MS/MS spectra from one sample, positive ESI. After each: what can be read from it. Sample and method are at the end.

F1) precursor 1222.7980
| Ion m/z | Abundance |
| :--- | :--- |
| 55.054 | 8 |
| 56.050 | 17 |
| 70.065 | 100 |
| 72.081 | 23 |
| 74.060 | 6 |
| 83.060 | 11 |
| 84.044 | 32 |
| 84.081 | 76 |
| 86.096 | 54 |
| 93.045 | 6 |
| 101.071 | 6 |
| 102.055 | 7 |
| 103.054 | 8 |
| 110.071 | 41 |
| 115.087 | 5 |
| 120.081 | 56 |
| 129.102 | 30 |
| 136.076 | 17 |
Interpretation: Low-mass fragments fit 120.081 C8H10N+, 110.071 C5H8N3+, 86.096 C5H12N+, 84.081 C5H10N+, 70.065 C4H8N+. Commonly read as 120.081 (phenylalanine immonium), 110.071 (histidine immonium), 86.096 (leucine or isoleucine immonium), though other structures fit. Eluted at 290 s.

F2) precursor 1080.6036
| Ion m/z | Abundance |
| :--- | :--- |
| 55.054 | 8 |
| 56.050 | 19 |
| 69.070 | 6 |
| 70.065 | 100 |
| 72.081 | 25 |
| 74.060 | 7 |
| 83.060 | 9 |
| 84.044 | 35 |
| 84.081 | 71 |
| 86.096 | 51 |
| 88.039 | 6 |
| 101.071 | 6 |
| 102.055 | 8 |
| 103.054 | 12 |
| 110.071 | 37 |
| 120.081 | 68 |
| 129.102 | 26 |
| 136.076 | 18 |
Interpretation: Ion C52H94N3O16S2+, likely [2M+NH4]+ of C26H45NO8S; structure open. Likely class: Steroids and steroid derivatives. Another ion of the same compound would help confirm this. Confidence 0.87. Eluted at 290 s.

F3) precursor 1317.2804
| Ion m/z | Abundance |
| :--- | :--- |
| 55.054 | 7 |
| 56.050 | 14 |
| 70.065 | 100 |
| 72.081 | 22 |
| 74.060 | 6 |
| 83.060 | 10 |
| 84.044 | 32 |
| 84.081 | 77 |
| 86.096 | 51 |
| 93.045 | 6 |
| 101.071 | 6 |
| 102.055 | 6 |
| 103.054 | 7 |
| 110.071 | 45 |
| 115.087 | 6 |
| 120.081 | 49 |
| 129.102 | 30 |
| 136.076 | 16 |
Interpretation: Low-mass fragments fit 120.081 C8H10N+, 110.071 C5H8N3+, 86.096 C5H12N+, 84.081 C5H10N+, 70.065 C4H8N+. Commonly read as 120.081 (phenylalanine immonium), 110.071 (histidine immonium), 86.096 (leucine or isoleucine immonium), though other structures fit. Eluted at 289 s.

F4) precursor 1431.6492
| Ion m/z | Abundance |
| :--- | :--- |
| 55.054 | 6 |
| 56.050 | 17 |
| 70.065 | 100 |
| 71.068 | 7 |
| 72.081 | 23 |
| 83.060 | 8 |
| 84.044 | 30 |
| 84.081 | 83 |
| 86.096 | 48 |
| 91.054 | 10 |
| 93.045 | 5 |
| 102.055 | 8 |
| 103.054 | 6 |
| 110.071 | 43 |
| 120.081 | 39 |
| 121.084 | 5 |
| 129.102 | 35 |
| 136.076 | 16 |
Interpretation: Low-mass fragments fit 120.081 C8H10N+, 110.071 C5H8N3+, 86.096 C5H12N+, 84.081 C5H10N+, 70.065 C4H8N+. Commonly read as 120.081 (phenylalanine immonium), 110.071 (histidine immonium), 86.096 (leucine or isoleucine immonium), though other structures fit. Eluted at 291 s.

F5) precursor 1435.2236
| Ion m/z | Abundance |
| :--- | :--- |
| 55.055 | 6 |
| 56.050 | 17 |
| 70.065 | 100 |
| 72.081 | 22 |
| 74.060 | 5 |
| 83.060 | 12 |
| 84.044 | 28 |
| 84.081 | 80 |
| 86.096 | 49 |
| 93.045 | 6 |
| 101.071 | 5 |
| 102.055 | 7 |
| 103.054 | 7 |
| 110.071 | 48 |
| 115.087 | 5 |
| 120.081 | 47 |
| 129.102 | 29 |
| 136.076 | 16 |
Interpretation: Low-mass fragments fit 120.081 C8H10N+, 110.071 C5H8N3+, 86.096 C5H12N+, 84.081 C5H10N+, 70.065 C4H8N+. Commonly read as 120.081 (phenylalanine immonium), 110.071 (histidine immonium), 86.096 (leucine or isoleucine immonium), though other structures fit. Eluted at 292 s.

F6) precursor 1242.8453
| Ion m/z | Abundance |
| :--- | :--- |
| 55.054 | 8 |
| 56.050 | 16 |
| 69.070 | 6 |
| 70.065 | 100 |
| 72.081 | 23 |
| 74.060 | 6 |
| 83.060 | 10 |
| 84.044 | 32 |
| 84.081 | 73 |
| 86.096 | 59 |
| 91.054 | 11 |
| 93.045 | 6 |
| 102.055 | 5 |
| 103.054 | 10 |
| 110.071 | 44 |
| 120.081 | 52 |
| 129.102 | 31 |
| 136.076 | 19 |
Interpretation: Low-mass fragments fit 120.081 C8H10N+, 110.071 C5H8N3+, 86.096 C5H12N+, 84.081 C5H10N+, 70.065 C4H8N+. Commonly read as 120.081 (phenylalanine immonium), 110.071 (histidine immonium), 86.096 (leucine or isoleucine immonium), though other structures fit. Eluted at 291 s.

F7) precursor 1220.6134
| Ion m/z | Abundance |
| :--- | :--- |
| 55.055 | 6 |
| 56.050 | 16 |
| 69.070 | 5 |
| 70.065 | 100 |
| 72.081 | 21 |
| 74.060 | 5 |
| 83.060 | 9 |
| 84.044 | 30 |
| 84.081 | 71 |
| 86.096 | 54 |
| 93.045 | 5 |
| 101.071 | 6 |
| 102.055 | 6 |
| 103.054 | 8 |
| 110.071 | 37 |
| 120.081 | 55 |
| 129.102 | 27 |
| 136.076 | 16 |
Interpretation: Low-mass fragments fit 120.081 C8H10N+, 110.071 C5H8N3+, 86.096 C5H12N+, 84.081 C5H10N+, 70.065 C4H8N+. Commonly read as 120.081 (phenylalanine immonium), 110.071 (histidine immonium), 86.096 (leucine or isoleucine immonium), though other structures fit. Eluted at 292 s.

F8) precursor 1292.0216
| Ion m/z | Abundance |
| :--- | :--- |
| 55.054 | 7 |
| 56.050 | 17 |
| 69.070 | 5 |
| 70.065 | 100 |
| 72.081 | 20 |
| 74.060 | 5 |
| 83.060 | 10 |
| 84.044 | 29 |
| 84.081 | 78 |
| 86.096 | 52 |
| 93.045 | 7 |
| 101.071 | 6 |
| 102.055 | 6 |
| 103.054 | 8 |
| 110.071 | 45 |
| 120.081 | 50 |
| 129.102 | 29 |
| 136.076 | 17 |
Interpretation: Low-mass fragments fit 120.081 C8H10N+, 110.071 C5H8N3+, 86.096 C5H12N+, 84.081 C5H10N+, 70.065 C4H8N+. Commonly read as 120.081 (phenylalanine immonium), 110.071 (histidine immonium), 86.096 (leucine or isoleucine immonium), though other structures fit. Eluted at 290 s.

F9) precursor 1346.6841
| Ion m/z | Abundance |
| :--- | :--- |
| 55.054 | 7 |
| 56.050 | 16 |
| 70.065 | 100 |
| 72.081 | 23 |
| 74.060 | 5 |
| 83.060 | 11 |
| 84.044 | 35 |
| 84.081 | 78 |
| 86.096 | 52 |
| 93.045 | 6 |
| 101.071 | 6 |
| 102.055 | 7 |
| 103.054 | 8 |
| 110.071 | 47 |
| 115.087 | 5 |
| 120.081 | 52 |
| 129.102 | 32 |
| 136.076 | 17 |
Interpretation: Low-mass fragments fit 120.081 C8H10N+, 110.071 C5H8N3+, 86.096 C5H12N+, 84.081 C5H10N+, 70.065 C4H8N+. Commonly read as 120.081 (phenylalanine immonium), 110.071 (histidine immonium), 86.096 (leucine or isoleucine immonium), though other structures fit. Eluted at 291 s.

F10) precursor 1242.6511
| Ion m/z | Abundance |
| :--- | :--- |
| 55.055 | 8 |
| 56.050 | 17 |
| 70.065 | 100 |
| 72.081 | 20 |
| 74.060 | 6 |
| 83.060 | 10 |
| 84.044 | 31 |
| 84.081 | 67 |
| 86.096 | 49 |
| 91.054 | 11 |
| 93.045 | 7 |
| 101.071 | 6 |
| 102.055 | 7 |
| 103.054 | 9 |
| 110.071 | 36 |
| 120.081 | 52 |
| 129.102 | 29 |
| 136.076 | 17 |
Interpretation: Low-mass fragments fit 120.081 C8H10N+, 110.071 C5H8N3+, 86.096 C5H12N+, 84.081 C5H10N+, 70.065 C4H8N+. Commonly read as 120.081 (phenylalanine immonium), 110.071 (histidine immonium), 86.096 (leucine or isoleucine immonium), though other structures fit. Eluted at 288 s.

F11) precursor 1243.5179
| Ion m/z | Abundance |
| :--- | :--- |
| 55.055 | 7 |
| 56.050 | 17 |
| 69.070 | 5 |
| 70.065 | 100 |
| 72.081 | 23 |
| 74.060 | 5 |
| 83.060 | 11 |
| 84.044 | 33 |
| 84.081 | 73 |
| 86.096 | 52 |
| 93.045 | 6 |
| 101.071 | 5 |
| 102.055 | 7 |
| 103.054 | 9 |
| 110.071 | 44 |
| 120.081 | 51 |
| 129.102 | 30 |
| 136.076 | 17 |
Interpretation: Low-mass fragments fit 120.081 C8H10N+, 110.071 C5H8N3+, 86.096 C5H12N+, 84.081 C5H10N+, 70.065 C4H8N+. Commonly read as 120.081 (phenylalanine immonium), 110.071 (histidine immonium), 86.096 (leucine or isoleucine immonium), though other structures fit. Eluted at 289 s.

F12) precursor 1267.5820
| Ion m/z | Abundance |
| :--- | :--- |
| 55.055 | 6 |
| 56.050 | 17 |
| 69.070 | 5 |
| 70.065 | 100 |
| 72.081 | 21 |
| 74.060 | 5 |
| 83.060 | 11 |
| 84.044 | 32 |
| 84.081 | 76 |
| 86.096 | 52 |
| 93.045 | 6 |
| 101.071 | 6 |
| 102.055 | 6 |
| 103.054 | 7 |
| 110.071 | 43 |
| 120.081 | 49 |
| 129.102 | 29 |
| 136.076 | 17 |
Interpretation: Low-mass fragments fit 120.081 C8H10N+, 110.071 C5H8N3+, 86.096 C5H12N+, 84.081 C5H10N+, 70.065 C4H8N+. Commonly read as 120.081 (phenylalanine immonium), 110.071 (histidine immonium), 86.096 (leucine or isoleucine immonium), though other structures fit. Eluted at 289 s.

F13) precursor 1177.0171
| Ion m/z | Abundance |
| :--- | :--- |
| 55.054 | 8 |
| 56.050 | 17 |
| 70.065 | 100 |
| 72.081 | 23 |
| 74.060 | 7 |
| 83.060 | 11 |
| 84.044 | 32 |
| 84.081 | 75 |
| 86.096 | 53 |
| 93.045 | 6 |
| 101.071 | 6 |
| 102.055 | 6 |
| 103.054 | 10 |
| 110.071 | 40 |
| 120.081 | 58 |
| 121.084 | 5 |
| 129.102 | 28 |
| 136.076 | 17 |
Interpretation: Low-mass fragments fit 120.081 C8H10N+, 110.071 C5H8N3+, 86.096 C5H12N+, 84.081 C5H10N+, 70.065 C4H8N+. Commonly read as 120.081 (phenylalanine immonium), 110.071 (histidine immonium), 86.096 (leucine or isoleucine immonium), though other structures fit. Eluted at 289 s.

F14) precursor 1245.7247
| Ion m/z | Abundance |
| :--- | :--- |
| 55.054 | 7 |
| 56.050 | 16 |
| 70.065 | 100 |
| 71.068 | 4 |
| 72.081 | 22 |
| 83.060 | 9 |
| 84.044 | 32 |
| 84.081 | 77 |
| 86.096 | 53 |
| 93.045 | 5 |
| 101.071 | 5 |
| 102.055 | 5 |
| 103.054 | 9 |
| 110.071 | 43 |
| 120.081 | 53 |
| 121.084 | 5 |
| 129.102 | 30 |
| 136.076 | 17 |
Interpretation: Low-mass fragments fit 120.081 C8H10N+, 110.071 C5H8N3+, 86.096 C5H12N+, 84.081 C5H10N+, 70.065 C4H8N+. Commonly read as 120.081 (phenylalanine immonium), 110.071 (histidine immonium), 86.096 (leucine or isoleucine immonium), though other structures fit. Eluted at 289 s.

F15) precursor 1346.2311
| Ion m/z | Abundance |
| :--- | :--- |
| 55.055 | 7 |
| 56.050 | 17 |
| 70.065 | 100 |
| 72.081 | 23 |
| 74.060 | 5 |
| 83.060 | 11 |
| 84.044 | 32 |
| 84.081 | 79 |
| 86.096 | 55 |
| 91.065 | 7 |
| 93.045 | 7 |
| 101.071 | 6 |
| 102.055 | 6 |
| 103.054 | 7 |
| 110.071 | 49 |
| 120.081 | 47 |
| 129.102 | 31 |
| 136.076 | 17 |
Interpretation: Low-mass fragments fit 120.081 C8H10N+, 110.071 C5H8N3+, 86.096 C5H12N+, 84.081 C5H10N+, 70.065 C4H8N+. Commonly read as 120.081 (phenylalanine immonium), 110.071 (histidine immonium), 86.096 (leucine or isoleucine immonium), though other structures fit. Eluted at 291 s.

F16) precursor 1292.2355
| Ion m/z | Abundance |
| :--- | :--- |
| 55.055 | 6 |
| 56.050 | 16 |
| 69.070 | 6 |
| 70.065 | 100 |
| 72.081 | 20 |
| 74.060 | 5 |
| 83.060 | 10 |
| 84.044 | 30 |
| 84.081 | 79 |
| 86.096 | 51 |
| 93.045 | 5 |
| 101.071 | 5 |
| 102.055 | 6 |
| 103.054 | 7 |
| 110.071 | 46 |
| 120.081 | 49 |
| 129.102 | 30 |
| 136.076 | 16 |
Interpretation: Low-mass fragments fit 120.081 C8H10N+, 110.071 C5H8N3+, 86.096 C5H12N+, 84.081 C5H10N+, 70.065 C4H8N+. Commonly read as 120.081 (phenylalanine immonium), 110.071 (histidine immonium), 86.096 (leucine or isoleucine immonium), though other structures fit. Eluted at 290 s.

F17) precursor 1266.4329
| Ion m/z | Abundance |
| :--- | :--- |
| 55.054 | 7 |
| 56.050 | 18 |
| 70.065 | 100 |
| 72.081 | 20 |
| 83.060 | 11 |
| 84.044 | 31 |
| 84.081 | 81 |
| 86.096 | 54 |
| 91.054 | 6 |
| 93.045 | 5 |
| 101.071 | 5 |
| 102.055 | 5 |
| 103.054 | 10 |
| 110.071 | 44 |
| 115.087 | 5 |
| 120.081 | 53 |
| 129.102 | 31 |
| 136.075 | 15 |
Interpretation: Low-mass fragments fit 120.081 C8H10N+, 110.071 C5H8N3+, 86.096 C5H12N+, 84.081 C5H10N+, 70.065 C4H8N+. Commonly read as 120.081 (phenylalanine immonium), 110.071 (histidine immonium), 86.096 (leucine or isoleucine immonium), though other structures fit. Eluted at 289 s.

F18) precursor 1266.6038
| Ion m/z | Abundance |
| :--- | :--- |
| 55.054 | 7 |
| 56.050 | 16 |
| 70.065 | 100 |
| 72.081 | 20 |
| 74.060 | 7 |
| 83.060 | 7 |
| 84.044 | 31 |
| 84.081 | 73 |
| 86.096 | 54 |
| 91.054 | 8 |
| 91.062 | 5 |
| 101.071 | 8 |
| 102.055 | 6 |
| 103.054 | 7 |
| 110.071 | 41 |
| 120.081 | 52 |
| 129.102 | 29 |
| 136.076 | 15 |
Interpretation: Low-mass fragments fit 120.081 C8H10N+, 110.071 C5H8N3+, 86.096 C5H12N+, 84.081 C5H10N+, 70.065 C4H8N+. Commonly read as 120.081 (phenylalanine immonium), 110.071 (histidine immonium), 86.096 (leucine or isoleucine immonium), though other structures fit. Eluted at 289 s.

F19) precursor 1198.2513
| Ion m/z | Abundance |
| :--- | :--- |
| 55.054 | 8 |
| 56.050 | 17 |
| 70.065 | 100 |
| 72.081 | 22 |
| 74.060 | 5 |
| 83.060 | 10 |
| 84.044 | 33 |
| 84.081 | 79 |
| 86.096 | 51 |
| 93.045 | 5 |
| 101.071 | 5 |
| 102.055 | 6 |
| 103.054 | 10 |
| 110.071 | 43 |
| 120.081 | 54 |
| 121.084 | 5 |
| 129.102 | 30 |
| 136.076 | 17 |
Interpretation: Low-mass fragments fit 120.081 C8H10N+, 110.071 C5H8N3+, 86.096 C5H12N+, 84.081 C5H10N+, 70.065 C4H8N+. Commonly read as 120.081 (phenylalanine immonium), 110.071 (histidine immonium), 86.096 (leucine or isoleucine immonium), though other structures fit. Eluted at 290 s.

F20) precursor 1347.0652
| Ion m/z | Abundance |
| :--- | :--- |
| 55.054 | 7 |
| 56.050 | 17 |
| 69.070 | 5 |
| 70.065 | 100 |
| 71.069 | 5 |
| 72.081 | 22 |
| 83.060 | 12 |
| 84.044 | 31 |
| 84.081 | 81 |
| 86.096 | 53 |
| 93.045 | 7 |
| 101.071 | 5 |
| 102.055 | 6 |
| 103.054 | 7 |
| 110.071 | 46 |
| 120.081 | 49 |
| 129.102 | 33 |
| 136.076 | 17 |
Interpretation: Low-mass fragments fit 120.081 C8H10N+, 110.071 C5H8N3+, 86.096 C5H12N+, 84.081 C5H10N+, 70.065 C4H8N+. Commonly read as 120.081 (phenylalanine immonium), 110.071 (histidine immonium), 86.096 (leucine or isoleucine immonium), though other structures fit. Eluted at 292 s.

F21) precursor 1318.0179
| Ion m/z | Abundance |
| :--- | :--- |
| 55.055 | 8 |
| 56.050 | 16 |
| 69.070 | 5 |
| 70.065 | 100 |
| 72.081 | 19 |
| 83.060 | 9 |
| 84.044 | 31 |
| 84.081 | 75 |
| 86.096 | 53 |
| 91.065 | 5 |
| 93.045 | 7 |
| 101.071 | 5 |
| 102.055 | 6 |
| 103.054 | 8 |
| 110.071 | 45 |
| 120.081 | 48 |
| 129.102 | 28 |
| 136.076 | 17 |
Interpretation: Low-mass fragments fit 120.081 C8H10N+, 110.071 C5H8N3+, 86.096 C5H12N+, 84.081 C5H10N+, 70.065 C4H8N+. Commonly read as 120.081 (phenylalanine immonium), 110.071 (histidine immonium), 86.096 (leucine or isoleucine immonium), though other structures fit. Eluted at 292 s.

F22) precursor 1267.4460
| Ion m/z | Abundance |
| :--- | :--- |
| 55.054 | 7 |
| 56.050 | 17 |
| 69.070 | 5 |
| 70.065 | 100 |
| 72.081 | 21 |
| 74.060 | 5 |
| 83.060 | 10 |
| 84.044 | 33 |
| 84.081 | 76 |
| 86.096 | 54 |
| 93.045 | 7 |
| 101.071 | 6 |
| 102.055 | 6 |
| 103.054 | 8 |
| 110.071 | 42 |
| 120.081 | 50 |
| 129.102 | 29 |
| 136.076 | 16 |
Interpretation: Low-mass fragments fit 120.081 C8H10N+, 110.071 C5H8N3+, 86.096 C5H12N+, 84.081 C5H10N+, 70.065 C4H8N+. Commonly read as 120.081 (phenylalanine immonium), 110.071 (histidine immonium), 86.096 (leucine or isoleucine immonium), though other structures fit. Eluted at 289 s.

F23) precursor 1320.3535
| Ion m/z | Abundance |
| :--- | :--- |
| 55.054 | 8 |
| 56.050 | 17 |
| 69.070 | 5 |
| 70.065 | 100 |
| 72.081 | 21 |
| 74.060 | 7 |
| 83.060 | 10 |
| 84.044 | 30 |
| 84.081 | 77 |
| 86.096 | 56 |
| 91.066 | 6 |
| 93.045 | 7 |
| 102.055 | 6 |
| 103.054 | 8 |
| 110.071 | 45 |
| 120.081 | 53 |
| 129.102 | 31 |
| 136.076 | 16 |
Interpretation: Low-mass fragments fit 120.081 C8H10N+, 110.071 C5H8N3+, 86.096 C5H12N+, 84.081 C5H10N+, 70.065 C4H8N+. Commonly read as 120.081 (phenylalanine immonium), 110.071 (histidine immonium), 86.096 (leucine or isoleucine immonium), though other structures fit. Eluted at 290 s.

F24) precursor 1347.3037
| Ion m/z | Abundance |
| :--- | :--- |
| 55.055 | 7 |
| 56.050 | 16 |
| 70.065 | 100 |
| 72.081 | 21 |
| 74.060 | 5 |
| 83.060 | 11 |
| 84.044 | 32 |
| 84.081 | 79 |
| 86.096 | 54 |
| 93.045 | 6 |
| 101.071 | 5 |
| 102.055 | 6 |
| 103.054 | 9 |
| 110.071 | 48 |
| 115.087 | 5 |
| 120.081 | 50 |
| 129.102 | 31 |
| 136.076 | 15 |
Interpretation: Low-mass fragments fit 120.081 C8H10N+, 110.071 C5H8N3+, 86.096 C5H12N+, 84.081 C5H10N+, 70.065 C4H8N+. Commonly read as 120.081 (phenylalanine immonium), 110.071 (histidine immonium), 86.096 (leucine or isoleucine immonium), though other structures fit. Eluted at 291 s.

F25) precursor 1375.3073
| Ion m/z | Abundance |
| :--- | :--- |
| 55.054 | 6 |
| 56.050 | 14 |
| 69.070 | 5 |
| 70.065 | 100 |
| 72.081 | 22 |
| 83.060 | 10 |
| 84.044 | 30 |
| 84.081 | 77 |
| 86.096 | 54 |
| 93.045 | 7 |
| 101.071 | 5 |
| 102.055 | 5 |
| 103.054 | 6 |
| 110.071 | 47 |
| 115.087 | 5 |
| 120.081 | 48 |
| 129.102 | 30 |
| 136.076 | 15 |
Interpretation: Low-mass fragments fit 120.081 C8H10N+, 110.071 C5H8N3+, 86.096 C5H12N+, 84.081 C5H10N+, 70.065 C4H8N+. Commonly read as 120.081 (phenylalanine immonium), 110.071 (histidine immonium), 86.096 (leucine or isoleucine immonium), though other structures fit. Eluted at 290 s.

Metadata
Organism or sample type: Mus musculus
Mass spectrometer: Q Exactive
Study design: Mice with a knockout of the bile acid conjugating enzyme BAAT (Baat) were compared with heterozygous and wild type littermates. Tissues, serum and longitudinal feces were profiled by untargeted LC-MS/MS to study bile acid conjugation and metabolome changes, including an antibiotic experiment.
Preparation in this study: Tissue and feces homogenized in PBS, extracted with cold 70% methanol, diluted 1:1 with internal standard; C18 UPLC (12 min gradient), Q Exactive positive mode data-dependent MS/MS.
Extract: 70% methanol
Material: blood serum
Dataset: BAAT knockout mouse metabolome
Accession: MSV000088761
